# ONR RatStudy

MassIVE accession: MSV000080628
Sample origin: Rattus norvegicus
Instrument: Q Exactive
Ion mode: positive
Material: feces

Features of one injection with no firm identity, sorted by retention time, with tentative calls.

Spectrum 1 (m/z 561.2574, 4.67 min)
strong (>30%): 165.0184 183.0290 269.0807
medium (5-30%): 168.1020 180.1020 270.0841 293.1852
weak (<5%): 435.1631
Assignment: Formula candidates: C25H42N2O10P+, score 0.10.

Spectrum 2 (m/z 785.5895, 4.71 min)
strong (>30%): 145.1013 [C11H13+] 309.2572 [C23H33+] 310.2606 355.2638 [C24H35O2+] 356.2670 357.2771 [C24H37O2+] 373.2742 [C24H37O3+] 374.2774 375.2813 392.2884
Assignment: Best ion formula, uncertain: C48H81O8+. Estimated probability 0.58.

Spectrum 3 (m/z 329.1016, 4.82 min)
strong (>30%): 167.0340 [C8H7O4+ loss of C10H10O2] 213.0911 [C14H13O2+ loss of C4H4O4] 241.0860 [C15H13O3+ loss of C3H4O3] 269.0806 [C16H13O4+ from *C1C(=O)c2c(O)cc(OC)cc2OC1c1ccccc1] 287.0910 [C16H15O5+ loss of C2H2O]
medium (5-30%): 163.0391 [C9H7O3+ loss of C9H10O3] 214.0945 242.0892 270.0839 288.0944
Assignment: [M+H]+ of C18H16O6, probably Alpinone 3-acetate, COc1cc(O)c2c(c1)OC(c1ccccc1)C(OC(C)=O)C2=O. Estimated probability 0.71.
Chance of each structure for C18H16O6 [M+H]+: Alpinone 3-acetate, COc1cc(O)c2c(c1)OC(c1ccccc1)C(OC(C)=O)C2=O (0.71) | other (0.29)

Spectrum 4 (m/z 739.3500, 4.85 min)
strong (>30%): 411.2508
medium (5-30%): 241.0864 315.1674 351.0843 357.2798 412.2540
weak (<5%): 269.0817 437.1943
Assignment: Formula candidates: C32H55N2O17+, score 0.13.

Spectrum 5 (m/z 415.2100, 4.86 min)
strong (>30%): 119.0856 [C9H11+]
medium (5-30%): 81.0701 [C6H9+] 95.0855 [C7H11+] 107.0855 [C8H11+] 109.1012 [C8H13+] 159.1169 [C12H15+] 161.1326 [C12H17+] 355.2635 373.2738 397.3122
Assignment: Likely formula C22H32O6 ([M+Na]+, ion C22H32NaO6+). Estimated probability 0.77.
Chance of each structure for C22H32O6 [M+Na]+: CC(=O)OC1(C)C(OC(=O)C2(C)OC2C)CCC2(C)CC(=O)C(=C(C)C)CC21 (0.14) | other (0.86)

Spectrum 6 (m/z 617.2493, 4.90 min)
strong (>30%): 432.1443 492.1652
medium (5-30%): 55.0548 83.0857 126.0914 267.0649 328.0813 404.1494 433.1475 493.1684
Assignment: By mass alone: 83.0857 C6H11+, 55.0548 C4H7+.

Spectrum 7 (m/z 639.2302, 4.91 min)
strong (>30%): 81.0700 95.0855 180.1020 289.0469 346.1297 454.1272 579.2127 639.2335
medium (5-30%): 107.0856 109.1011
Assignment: By mass alone: 109.1011 C8H13+, 107.0856 C8H11+, 95.0855 C7H11+, 81.0700 C6H9+.

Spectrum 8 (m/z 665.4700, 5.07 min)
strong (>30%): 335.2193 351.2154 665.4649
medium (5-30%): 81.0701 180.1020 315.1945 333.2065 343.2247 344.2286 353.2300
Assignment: By mass alone: 81.0701 C6H9+.

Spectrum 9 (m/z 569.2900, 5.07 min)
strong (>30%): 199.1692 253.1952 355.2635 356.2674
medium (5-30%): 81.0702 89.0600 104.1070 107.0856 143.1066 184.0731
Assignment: By mass alone: 107.0856 C8H11+, 104.1070 C5H14NO+, 89.0600 C4H9O2+, 81.0702 C6H9+.

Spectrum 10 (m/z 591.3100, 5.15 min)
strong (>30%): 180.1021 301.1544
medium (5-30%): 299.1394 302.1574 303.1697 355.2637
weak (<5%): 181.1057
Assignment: Formula candidates: C31H47N2O7S+, score 0.09.

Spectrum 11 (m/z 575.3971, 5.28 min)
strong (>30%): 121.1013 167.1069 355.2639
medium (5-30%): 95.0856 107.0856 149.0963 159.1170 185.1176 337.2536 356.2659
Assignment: By mass alone: 159.1170 C12H15+, 121.1013 C9H13+, 107.0856 C8H11+, 95.0856 C7H11+.

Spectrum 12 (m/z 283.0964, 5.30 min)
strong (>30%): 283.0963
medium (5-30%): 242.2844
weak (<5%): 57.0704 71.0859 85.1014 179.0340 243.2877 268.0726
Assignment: Best ion formula, uncertain: C17H15O4+.

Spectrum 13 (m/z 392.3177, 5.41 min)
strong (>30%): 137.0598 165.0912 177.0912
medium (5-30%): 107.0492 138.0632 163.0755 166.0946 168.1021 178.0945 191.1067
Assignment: Formula candidates: C24H42NO3+, score 0.20.

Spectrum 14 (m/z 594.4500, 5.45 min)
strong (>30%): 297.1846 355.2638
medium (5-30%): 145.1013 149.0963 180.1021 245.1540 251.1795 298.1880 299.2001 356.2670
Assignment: By mass alone: 149.0963 C10H13O+, 145.1013 C11H13+.

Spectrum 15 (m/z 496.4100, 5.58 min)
strong (>30%): 70.0655 [C4H8N+]
medium (5-30%): 104.1070 [C5H14NO+] 294.2787 [C19H36NO+] 322.2738 [C20H36NO2+ loss of C8H18N2O2] 478.4006 [C28H52N3O3+ loss of H2O] 479.3518
weak (<5%): 479.4089
Assignment: Best ion formula, uncertain: C28H54N3O4+. Estimated probability 0.76.

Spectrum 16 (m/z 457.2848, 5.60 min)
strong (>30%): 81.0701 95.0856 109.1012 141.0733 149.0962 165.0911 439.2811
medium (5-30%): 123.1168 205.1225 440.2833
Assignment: By mass alone: 123.1168 C9H15+, 109.1012 C8H13+, 95.0856 C7H11+, 81.0701 C6H9+.

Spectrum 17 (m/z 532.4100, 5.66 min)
strong (>30%): 532.4085 [C29H55N3NaO4+ precursor]
medium (5-30%): 74.0967 [C4H12N+] 81.0700 [C6H9+]
weak (<5%): 59.0611 [C2H7N2+] 87.0444 [C4H7O2+] 95.0859 [C7H11+] 109.1014 [C8H13+] 119.0858 [C9H11+] 195.0029 401.3136 [C23H42N2NaO2+ loss of C6H13NO2]
Assignment: Likely formula C29H55N3O4 ([M+Na]+, ion C29H55N3NaO4+). Another ion of the same compound would help confirm this. Estimated probability 0.75.

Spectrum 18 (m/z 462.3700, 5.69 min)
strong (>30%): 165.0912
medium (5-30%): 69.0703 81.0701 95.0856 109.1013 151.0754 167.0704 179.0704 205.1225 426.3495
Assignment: Mass differences fit 2 H2O to 426.3495. By mass alone: 109.1013 C8H13+, 95.0856 C7H11+, 81.0701 C6H9+, 69.0703 C5H9+. Formula candidates: C27H48N3O3+, score 0.33; C25H53NO4P+, score 0.11.

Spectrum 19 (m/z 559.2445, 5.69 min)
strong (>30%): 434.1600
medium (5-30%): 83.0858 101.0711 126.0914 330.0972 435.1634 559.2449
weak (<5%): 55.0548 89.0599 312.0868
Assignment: By mass alone: 101.0711 C4H9N2O+, 83.0858 C6H11+.

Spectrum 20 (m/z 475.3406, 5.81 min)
strong (>30%): 69.0703 [C5H9+] 81.0701 [C6H9+] 93.0699 [C7H9+] 95.0856 [C7H11+] 107.0856 [C8H11+] 109.1014 [C8H13+] 121.1013 [C9H13+] 123.1168 [C9H15+] 135.1170 [C10H15+] 149.1326 [C11H17+]
Assignment: Best ion formula, uncertain: C29H47O5+. Estimated probability 0.76.

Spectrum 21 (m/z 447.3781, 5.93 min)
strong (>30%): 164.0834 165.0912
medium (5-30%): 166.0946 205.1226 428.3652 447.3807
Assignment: Formula candidates: C24H51N2O5+, score 0.27.

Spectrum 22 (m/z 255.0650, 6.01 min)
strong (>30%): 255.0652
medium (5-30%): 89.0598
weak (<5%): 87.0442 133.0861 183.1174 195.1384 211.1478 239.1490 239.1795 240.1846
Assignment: Best ion formula, uncertain: C15H11O4+. The call may need more than this one scan.

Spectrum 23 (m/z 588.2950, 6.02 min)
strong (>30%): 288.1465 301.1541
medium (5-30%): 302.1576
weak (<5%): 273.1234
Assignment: No confident match or formula.

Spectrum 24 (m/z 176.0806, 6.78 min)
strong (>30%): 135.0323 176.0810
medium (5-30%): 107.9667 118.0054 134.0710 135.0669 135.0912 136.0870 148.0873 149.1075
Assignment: The ion is C9H10N3O+.

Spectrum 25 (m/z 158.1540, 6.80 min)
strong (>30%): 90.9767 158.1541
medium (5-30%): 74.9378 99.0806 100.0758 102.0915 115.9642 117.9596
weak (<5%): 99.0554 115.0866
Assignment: Best ion formula, uncertain: C9H20NO+. This scan alone may not settle the call. Much of the strong signal is not assigned to this ion.

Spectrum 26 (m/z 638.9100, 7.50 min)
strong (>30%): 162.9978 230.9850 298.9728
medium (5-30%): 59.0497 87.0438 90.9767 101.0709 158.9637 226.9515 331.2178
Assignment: Reads as inorganic or metal-containing ion. Estimated probability 0.80.

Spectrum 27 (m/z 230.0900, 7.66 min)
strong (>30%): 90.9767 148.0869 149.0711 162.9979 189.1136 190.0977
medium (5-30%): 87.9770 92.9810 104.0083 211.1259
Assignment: By mass alone: 148.0869 C8H10N3+.

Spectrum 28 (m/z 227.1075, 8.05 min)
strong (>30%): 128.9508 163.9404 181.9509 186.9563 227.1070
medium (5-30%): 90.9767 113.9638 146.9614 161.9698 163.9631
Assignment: No annotation.

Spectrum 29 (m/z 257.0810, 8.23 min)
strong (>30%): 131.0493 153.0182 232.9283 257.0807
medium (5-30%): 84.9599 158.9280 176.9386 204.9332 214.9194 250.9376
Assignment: [M+H]+ of C15H12O4; a weak lead is Pinocembrin, O=C1CC(c2ccccc2)Oc2cc(O)cc(O)c21 or something close to it.
